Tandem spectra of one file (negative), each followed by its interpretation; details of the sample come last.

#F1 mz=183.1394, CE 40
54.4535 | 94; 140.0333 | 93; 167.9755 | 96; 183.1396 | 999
Tentative composition C11H19O2-. A better scan would help confirm this. tR 756 s.

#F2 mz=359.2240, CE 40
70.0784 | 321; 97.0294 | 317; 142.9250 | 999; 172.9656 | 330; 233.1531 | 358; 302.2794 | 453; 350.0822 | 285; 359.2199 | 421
Tentative composition C22H31O4-. Some main peaks are unassigned, so the spectrum may be mixed. tR 758 s.

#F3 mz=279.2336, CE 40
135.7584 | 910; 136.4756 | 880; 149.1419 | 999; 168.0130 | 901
Tentative composition C18H31O2-. A better scan would help confirm this. Some main peaks are unassigned, so the spectrum may be mixed. tR 758 s.

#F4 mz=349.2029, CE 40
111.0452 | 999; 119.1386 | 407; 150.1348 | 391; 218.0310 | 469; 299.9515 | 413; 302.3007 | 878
Ion formula C20H29O5-; adduct and structure open. Some main peaks are unassigned, so the spectrum may be mixed. tR 758 s.

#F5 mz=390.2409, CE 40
175.0152 | 122; 248.1042 | 146 <C12H14N3O3- (loss of C9H18O)>; 277.7907 | 50; 372.2294 | 70 <C21H30N3O3- (loss of H2O)>; 390.2413 | 999 <C21H32N3O4- precursor>
Likely formula C21H33N3O4 ([M-H]-, ion C21H32N3O4-). A better scan would help confirm this. tR 758 s.
Candidates for C21H33N3O4 [M-H]-, with the chance of each: CC(C)(C)C(=O)Nc1cc(NC(=O)C(C)(C)C)c(O)c(NC(=O)C(C)(C)C)c1 (in silico): 11% | CC(C)(C)NC(=O)c1cc(NC(=O)C(C)(C)C)c(O)c(NC(=O)C(C)(C)C)c1: 5% | none of these: 84%

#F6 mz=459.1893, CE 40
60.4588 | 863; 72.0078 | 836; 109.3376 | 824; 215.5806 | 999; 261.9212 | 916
Tentative composition C25H26F3N2O3-. A better scan would help confirm this. Some main peaks are unassigned, so the spectrum may be mixed. The spectrum may be mixed. tR 759 s.

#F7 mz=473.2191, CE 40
59.0141 | 999 <C2H3O2->
Tentative composition C26H33O8-. A better scan would help confirm this. tR 759 s.

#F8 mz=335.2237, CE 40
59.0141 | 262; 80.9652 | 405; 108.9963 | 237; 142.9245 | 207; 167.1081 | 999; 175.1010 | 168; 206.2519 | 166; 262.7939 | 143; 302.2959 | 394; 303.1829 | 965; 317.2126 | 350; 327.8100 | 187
Ion formula C20H31O4-; adduct and structure open. tR 760 s.

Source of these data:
Organism: Mus musculus
Mass spectrometer: Thermo Q Exactive HF hybrid Orbitrap
Study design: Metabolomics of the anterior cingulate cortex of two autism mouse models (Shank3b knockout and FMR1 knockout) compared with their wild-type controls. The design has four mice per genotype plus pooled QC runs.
Material: anterior cingulate cortex
Genotype: Shank3b knockout
Sample metadata: sample source: Anterior Cingulate Cortex; treatment: KO; chromatography: Reversed phase; Thermo Hypersil GOLD aQ (100 x 2.1mm,1.9um)
Title: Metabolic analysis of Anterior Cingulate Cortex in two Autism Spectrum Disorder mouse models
